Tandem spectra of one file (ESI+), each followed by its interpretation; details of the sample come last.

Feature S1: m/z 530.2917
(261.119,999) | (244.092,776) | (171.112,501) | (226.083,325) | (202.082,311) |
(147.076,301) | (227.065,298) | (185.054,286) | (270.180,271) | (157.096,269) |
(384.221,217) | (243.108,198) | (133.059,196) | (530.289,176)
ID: [M+H]+ of C22H39N7O8; a weak lead is CCC(C)C(N)C(=O)NCC(=O)NC(C(=O)NC(CC(N)=O)C(=O)NC(CCC(N)=O)C(=O)O)C(C)C or something close to it. Estimated probability 0.51. RT 1.2 min.
Assigned peaks: 147.076 C5H11N2O3+ | 157.096 C7H13N2O2+ | 171.112 C8H15N2O2+ | 185.054 C7H9N2O4+ | 243.108 C9H15N4O4+ | 261.119 C9H17N4O5+ | 270.180 C13H24N3O3+ | 530.289 C22H40N7O8+ (precursor)
Ranked candidates for C22H39N7O8 [M+H]+: CCC(C)C(N)C(=O)NCC(=O)NC(C(=O)NC(CC(N)=O)C(=O)NC(CCC(N)=O)C(=O)O)C(C)C, p=14% | CC(C)CC(N)C(=O)NCC(=O)NC(C(=O)NC(CC(N)=O)C(=O)NC(CCC(N)=O)C(=O)O)C(C)C (in silico), p=3% | not listed, p=83%

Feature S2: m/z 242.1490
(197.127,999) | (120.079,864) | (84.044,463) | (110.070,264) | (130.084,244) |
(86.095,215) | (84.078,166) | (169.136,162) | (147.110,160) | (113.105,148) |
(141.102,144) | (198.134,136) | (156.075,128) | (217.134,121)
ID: [M+H]+ of C11H19N3O3; a weak lead is CC(C)CC1NC(=O)C(CCC(N)=O)NC1=O or something close to it. Likely class: Carboxylic acids and derivatives. Estimated probability 0.50. RT 1.2 min.
Assigned peaks: 84.044 C4H6NO+ | 86.095 C5H12N+ | 110.070 C5H8N3+ | 120.079 C8H10N+ | 130.084 C6H12NO2+ | 141.102 C7H13N2O+ | 156.075 C6H10N3O2+ loss of C5H10O | 197.127 C10H17N2O2+ loss of CH3NO
Ranked candidates for C11H19N3O3 [M+H]+: CC(C)CC1NC(=O)C(CCC(N)=O)NC1=O, p=37% | 3-(5-butan-2-yl-3,6-dioxopiperazin-2-yl)propanamide, CCC(C)C1NC(=O)C(CCC(N)=O)NC1=O (in silico), p=3% | not listed, p=60%

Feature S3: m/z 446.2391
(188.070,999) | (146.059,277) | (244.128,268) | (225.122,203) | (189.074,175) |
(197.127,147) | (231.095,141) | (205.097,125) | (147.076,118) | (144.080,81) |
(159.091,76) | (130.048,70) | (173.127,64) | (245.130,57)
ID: C22H32N5O5+; most likely C22H31N5O5 as [M+H]+. No structure assigned. A better scan would help confirm this. Estimated probability 0.93. RT 1.2 min.
Assigned peaks: 130.048 C5H8NO3+ | 144.080 C10H10N+ | 146.059 C9H8NO+ | 147.076 C5H11N2O3+ | 159.091 C10H11N2+ | 173.127 C8H17N2O2+ | 188.070 C11H10NO2+ | 197.127 C10H17N2O2+ | 205.097 C11H13N2O2+ | 225.122 C11H17N2O3+ | 231.095 C9H15N2O5+ | 244.128 C10H18N3O4+
Ranked candidates for C22H31N5O5 [M+H]+: CC(C)CC(NC(=O)C(N)CCC(N)=O)C(=O)NC(Cc1c[nH]c2ccccc12)C(=O)O, p=23% | CCC(C)C(NC(=O)C(N)CCC(N)=O)C(=O)NC(Cc1c[nH]c2ccccc12)C(=O)O, p=5% | CC(C)CC(N)C(=O)NC(CCC(N)=O)C(=O)NC(Cc1c[nH]c2ccccc12)C(=O)O, p=5% | not listed, p=67%

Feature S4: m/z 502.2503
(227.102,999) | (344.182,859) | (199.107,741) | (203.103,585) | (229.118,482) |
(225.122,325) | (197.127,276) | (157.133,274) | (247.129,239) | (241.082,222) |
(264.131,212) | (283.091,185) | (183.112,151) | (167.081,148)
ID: C21H36N5O9+; most likely C21H35N5O9 as [M+H]+. No structure assigned. A better scan would help confirm this. Estimated probability 0.82. RT 1.2 min.
Assigned peaks: 157.133 C8H17N2O+ | 167.081 C8H11N2O2+ | 183.112 C9H15N2O2+ | 197.127 C10H17N2O2+ | 199.107 C9H15N2O3+ | 203.103 C8H15N2O4+ | 225.122 C11H17N2O3+ | 227.102 C10H15N2O4+ | 229.118 C10H17N2O4+ | 241.082 C10H13N2O5+ | 247.129 C10H19N2O5+ | 283.091 C12H15N2O6+

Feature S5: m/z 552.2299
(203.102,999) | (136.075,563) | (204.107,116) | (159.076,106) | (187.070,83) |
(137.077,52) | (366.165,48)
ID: [M+H]+ of C24H33N5O10; a weak lead is CC(NC(=O)C(N)CC(=O)O)C(=O)NC(Cc1ccc(O)cc1)C(=O)N1CCCC1C(=O)NC(CO)C(=O)O or something close to it. Likely class: Polypeptides. Estimated probability 0.55. RT 1.1 min.
Assigned peaks: 136.075 C8H10NO+ | 159.076 C6H11N2O3+ | 187.070 C7H11N2O4+ | 203.102 C8H15N2O4+ | 366.165 C17H24N3O6+
Ranked candidates for C24H33N5O10 [M+H]+: CC(NC(=O)C(N)CC(=O)O)C(=O)NC(Cc1ccc(O)cc1)C(=O)N1CCCC1C(=O)NC(CO)C(=O)O, p=55% | not listed, p=45%

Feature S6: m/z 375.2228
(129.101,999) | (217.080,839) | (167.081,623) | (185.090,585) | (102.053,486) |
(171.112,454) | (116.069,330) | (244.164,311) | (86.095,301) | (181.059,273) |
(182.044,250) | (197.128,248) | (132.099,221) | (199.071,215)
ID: C16H31N4O6+; most likely C16H30N4O6 as [M+H]+. No structure assigned. Estimated probability 0.76. RT 1.1 min.
Assigned peaks: 86.095 C5H12N+ | 102.053 C4H8NO2+ | 116.069 C5H10NO2+ | 129.101 C6H13N2O+ | 167.081 C8H11N2O2+ | 171.112 C8H15N2O2+ | 181.059 C8H9N2O3+ | 182.044 C8H8NO4+ | 185.090 C8H13N2O3+ | 197.128 C10H17N2O2+ | 199.071 C8H11N2O4+ | 217.080 C8H13N2O5+ | 244.164 C11H22N3O3+

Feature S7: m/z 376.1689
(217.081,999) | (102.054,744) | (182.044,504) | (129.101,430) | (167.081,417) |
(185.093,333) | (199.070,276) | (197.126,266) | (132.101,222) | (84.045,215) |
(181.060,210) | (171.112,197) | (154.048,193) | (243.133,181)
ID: [M+H]+ of C15H25N3O8; a weak lead is Asp-Ile-Glu, CCC(C)C(NC(=O)C(N)CC(=O)O)C(=O)NC(CCC(=O)O)C(=O)O or something close to it. Likely class: Polypeptides. Estimated probability 0.50. RT 1.1 min.
Assigned peaks: 84.045 C4H6NO+ | 102.054 C4H8NO2+ | 129.101 C6H13N2O+ | 132.101 C6H14NO2+ | 154.048 C7H8NO3+ | 167.081 C8H11N2O2+ | 171.112 C8H15N2O2+ | 181.060 C8H9N2O3+ | 182.044 C8H8NO4+ | 197.126 C10H17N2O2+ | 199.070 C8H11N2O4+ | 217.081 C8H13N2O5+ | 243.133 C11H19N2O4+

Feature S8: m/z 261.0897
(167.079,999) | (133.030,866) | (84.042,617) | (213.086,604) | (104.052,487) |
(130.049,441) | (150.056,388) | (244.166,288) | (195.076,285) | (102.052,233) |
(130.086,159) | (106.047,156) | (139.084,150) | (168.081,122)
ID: C10H17N2O4S+; most likely C10H16N2O4S as [M+H]+. No structure assigned. Likely class: Carboxylic acids and derivatives. Estimated probability 0.82. RT 1.1 min.
Assigned peaks: 104.052 C4H10NS+ | 130.049 C5H8NO3+ | 130.086 C6H12NO2+ | 133.030 C5H9O2S+ | 195.076 C9H11N2O3+ loss of CH6OS | 213.086 C9H13N2O4+ loss of CH4S
Ranked candidates for C10H16N2O4S [M+H]+: PyroGlu-Met, CSCCC(NC(=O)C1CCC(=O)N1)C(=O)O, p=37% | not listed, p=63%

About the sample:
Sample origin: Staphylococcus aureus
Instrument: impact
Run details: time: 3.5 h; method: positive polarity, MS2; medium: CA-MHB; strain: LAC
Study: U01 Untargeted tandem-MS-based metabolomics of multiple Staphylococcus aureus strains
